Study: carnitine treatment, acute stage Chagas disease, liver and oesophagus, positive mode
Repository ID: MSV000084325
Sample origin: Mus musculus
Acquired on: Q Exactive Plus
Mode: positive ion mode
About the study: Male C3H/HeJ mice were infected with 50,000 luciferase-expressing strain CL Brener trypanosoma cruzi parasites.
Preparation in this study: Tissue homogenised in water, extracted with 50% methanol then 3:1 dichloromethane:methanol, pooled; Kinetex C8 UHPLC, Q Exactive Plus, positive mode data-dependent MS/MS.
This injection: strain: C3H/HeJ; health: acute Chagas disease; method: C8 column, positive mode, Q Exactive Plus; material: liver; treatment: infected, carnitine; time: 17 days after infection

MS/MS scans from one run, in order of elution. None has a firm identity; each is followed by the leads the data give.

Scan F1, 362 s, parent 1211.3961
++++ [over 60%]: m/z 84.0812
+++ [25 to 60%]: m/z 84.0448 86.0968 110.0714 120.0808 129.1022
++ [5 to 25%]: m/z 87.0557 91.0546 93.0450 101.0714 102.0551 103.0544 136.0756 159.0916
Low-mass fragments fit 159.0916 C10H11N2+, 120.0808 C8H10N+, 110.0714 C5H8N3+, 103.0544 C8H7+, 102.0551 C4H8NO2+, 101.0714 C4H9N2O+, 93.0450 C5H5N2+, 91.0546 C7H7+, 87.0557 C3H7N2O+, 86.0968 C5H12N+, 84.0812 C5H10N+, 84.0448 C4H6NO+. No formula scored well. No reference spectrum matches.

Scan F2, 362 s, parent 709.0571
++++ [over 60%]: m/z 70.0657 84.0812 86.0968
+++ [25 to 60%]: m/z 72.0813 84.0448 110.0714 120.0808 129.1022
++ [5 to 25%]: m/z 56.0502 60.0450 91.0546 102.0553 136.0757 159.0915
Low-mass fragments fit 159.0915 C10H11N2+, 120.0808 C8H10N+, 110.0714 C5H8N3+, 102.0553 C4H8NO2+, 91.0546 C7H7+, 86.0968 C5H12N+, 84.0812 C5H10N+, 84.0448 C4H6NO+, 72.0813 C4H10N+, 70.0657 C4H8N+, 60.0450 C2H6NO+, 56.0502 C3H6N+. No formula scored well. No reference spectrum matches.

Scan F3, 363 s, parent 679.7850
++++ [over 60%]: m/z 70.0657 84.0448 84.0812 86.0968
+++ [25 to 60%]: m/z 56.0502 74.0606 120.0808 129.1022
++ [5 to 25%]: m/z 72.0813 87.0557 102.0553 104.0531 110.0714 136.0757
Low-mass fragments fit 120.0808 C8H10N+, 110.0714 C5H8N3+, 102.0553 C4H8NO2+, 87.0557 C3H7N2O+, 86.0968 C5H12N+, 84.0812 C5H10N+, 84.0448 C4H6NO+, 74.0606 C3H8NO+, 72.0813 C4H10N+, 70.0657 C4H8N+, 56.0502 C3H6N+. No formula scored well. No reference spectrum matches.

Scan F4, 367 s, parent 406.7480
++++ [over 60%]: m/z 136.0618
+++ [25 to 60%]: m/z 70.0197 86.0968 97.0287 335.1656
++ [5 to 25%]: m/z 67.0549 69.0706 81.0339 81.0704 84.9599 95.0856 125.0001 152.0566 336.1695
Low-mass fragments fit 97.0287 C5H5O2+, 95.0856 C7H11+, 86.0968 C5H12N+, 81.0704 C6H9+, 81.0339 C5H5O+, 69.0706 C5H9+, 67.0549 C5H7+. No formula scored well. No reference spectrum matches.

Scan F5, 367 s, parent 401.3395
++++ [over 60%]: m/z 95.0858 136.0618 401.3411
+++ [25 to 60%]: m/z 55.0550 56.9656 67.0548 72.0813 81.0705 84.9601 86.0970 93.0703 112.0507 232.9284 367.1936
Low-mass fragments fit 112.0507 C4H6N3O+, 95.0858 C7H11+, 93.0703 C7H9+, 86.0970 C5H12N+, 81.0705 C6H9+, 72.0813 C4H10N+, 67.0548 C5H7+, 55.0550 C4H7+. No formula scored well. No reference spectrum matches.

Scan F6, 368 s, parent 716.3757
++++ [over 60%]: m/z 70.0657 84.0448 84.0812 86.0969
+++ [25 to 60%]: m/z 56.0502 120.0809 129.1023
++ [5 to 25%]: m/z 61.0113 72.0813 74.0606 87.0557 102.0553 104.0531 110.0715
Low-mass fragments fit 120.0809 C8H10N+, 110.0715 C5H8N3+, 102.0553 C4H8NO2+, 87.0557 C3H7N2O+, 86.0969 C5H12N+, 84.0812 C5H10N+, 84.0448 C4H6NO+, 74.0606 C3H8NO+, 72.0813 C4H10N+, 70.0657 C4H8N+, 56.0502 C3H6N+. No formula scored well. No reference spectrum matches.

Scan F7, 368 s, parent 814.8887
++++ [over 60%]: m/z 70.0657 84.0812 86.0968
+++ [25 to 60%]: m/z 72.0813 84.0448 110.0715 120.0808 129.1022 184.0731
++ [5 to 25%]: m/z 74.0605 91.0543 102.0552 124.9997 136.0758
Low-mass fragments fit 120.0808 C8H10N+, 110.0715 C5H8N3+, 102.0552 C4H8NO2+, 91.0543 C7H7+, 86.0968 C5H12N+, 84.0812 C5H10N+, 84.0448 C4H6NO+, 74.0605 C3H8NO+, 72.0813 C4H10N+, 70.0657 C4H8N+. No formula scored well. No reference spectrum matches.

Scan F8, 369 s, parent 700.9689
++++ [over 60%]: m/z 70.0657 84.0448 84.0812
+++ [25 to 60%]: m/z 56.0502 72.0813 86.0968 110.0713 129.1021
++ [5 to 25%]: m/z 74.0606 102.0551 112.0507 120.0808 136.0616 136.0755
Low-mass fragments fit 120.0808 C8H10N+, 112.0507 C4H6N3O+, 110.0713 C5H8N3+, 102.0551 C4H8NO2+, 86.0968 C5H12N+, 84.0812 C5H10N+, 84.0448 C4H6NO+, 74.0606 C3H8NO+, 72.0813 C4H10N+, 70.0657 C4H8N+, 56.0502 C3H6N+. No formula scored well. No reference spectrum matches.

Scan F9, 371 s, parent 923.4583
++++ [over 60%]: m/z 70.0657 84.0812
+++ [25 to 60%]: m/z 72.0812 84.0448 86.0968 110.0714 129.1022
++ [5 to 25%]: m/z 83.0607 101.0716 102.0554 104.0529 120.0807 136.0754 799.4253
Low-mass fragments fit 120.0807 C8H10N+, 110.0714 C5H8N3+, 102.0554 C4H8NO2+, 101.0716 C4H9N2O+, 86.0968 C5H12N+, 84.0812 C5H10N+, 84.0448 C4H6NO+, 83.0607 C4H7N2+, 72.0812 C4H10N+, 70.0657 C4H8N+. No formula scored well. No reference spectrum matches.

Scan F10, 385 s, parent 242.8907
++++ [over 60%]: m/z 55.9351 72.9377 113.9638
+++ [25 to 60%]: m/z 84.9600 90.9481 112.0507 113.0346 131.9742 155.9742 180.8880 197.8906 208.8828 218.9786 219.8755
Likely inorganic or metal-containing ion. Confidence 0.80.

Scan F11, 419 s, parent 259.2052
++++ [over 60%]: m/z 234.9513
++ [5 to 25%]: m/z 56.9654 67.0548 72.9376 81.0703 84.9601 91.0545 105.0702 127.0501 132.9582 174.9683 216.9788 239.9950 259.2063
Ion formula probably C18H27O+. Much of the strong signal is not assigned to this ion.
